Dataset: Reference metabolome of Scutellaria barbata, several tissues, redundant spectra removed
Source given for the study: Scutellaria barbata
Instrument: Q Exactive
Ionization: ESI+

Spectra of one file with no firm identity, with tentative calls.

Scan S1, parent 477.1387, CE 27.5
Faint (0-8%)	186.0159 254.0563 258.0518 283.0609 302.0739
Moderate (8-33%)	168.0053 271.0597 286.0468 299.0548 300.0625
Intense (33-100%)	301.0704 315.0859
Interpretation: Tentatively cirsimarin, COc1cc2oc(-c3ccc(OC4OC(CO)C(O)C(O)C4O)cc3)cc(=O)c2c(O)c1OC or a related isomer (C23H24O11, [M+H]+). Likely class: Flavonoids. Estimated probability 0.70.
Annotated peaks: 315.0859 C17H15O6+ | 301.0704 C16H13O6+ | 300.0625 C16H12O6+• | 299.0548 C16H11O6+ | 286.0468 C15H10O6+• | 271.0597 C15H11O5+ | 168.0053 C7H4O5+•

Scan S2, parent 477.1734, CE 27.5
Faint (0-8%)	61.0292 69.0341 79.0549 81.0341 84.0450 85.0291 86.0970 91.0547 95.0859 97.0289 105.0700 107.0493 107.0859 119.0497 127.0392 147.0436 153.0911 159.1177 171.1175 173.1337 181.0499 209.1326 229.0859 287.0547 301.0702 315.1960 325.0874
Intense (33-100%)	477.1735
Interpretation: By mass alone: 171.1175 C13H15+, 127.0392 C6H7O3+, 107.0859 C8H11+, 107.0493 C7H7O+, 105.0700 C8H9+, 97.0289 C5H5O2+, 95.0859 C7H11+, 91.0547 C7H7+, 86.0970 C5H12N+, 84.0450 C4H6NO+, 81.0341 C5H5O+, 79.0549 C6H7+, 69.0341 C4H5O+. No confident formula. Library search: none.

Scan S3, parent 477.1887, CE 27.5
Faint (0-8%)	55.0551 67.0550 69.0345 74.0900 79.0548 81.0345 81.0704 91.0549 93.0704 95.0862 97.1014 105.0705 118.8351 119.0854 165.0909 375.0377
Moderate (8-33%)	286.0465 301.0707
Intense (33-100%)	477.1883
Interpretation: By mass alone: 119.0854 C9H11+, 105.0705 C8H9+, 97.1014 C7H13+, 95.0862 C7H11+, 93.0704 C7H9+, 91.0549 C7H7+, 81.0704 C6H9+, 79.0548 C6H7+. No confident formula. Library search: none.
